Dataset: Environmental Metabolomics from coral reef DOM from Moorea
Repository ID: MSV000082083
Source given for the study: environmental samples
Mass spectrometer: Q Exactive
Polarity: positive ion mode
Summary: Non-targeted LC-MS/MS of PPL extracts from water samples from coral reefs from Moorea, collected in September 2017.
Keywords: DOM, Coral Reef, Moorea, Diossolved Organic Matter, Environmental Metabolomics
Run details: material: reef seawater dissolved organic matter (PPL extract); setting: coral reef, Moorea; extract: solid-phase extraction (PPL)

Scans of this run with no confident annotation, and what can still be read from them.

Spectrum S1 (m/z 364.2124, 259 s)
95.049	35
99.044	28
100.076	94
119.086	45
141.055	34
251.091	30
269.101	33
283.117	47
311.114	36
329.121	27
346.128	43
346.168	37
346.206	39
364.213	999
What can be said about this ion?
Low-mass fragments fit 141.055 C7H9O3+, 119.086 C9H11+, 100.076 C5H10NO+, 99.044 C5H7O2+, 95.049 C6H7O+.

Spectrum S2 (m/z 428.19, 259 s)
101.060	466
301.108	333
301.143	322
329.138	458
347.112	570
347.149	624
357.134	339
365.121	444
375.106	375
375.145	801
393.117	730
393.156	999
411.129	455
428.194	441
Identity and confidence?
Low-mass fragments fit 101.060 C5H9O2+.

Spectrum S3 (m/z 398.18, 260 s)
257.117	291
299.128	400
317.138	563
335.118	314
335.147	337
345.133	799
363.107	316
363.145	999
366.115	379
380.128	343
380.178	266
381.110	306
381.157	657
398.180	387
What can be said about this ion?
Unassigned.

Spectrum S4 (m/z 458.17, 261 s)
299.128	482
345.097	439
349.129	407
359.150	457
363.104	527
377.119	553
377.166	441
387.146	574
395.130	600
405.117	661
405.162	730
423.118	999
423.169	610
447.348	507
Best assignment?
No confident match or formula.

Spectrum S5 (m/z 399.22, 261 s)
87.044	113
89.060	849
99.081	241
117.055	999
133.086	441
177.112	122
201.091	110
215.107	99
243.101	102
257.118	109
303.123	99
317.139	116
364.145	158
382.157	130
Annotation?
Low-mass fragments fit 133.086 C6H13O3+, 117.055 C5H9O3+, 99.081 C6H11O+, 89.060 C4H9O2+, 87.044 C4H7O2+.

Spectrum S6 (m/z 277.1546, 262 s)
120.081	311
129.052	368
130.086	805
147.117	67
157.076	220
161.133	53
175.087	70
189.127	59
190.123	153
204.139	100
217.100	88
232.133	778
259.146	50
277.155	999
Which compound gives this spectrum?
Low-mass fragments fit 161.133 C12H17+, 157.076 C10H9N2+, 147.117 C11H15+, 130.086 C6H12NO2+, 120.081 C8H10N+.

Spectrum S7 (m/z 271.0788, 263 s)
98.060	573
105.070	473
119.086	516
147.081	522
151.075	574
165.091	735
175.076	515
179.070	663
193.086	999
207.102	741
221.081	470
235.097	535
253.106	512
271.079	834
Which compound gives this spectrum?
Low-mass fragments fit 119.086 C9H11+, 105.070 C8H9+, 98.060 C5H8NO+.

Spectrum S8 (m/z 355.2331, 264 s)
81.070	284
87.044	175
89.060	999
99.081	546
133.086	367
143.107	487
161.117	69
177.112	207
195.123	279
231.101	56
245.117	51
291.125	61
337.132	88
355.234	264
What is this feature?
Low-mass fragments fit 161.117 C8H17O3+, 143.107 C8H15O2+, 133.086 C6H13O3+, 99.081 C6H11O+, 89.060 C4H9O2+, 87.044 C4H7O2+, 81.070 C6H9+.
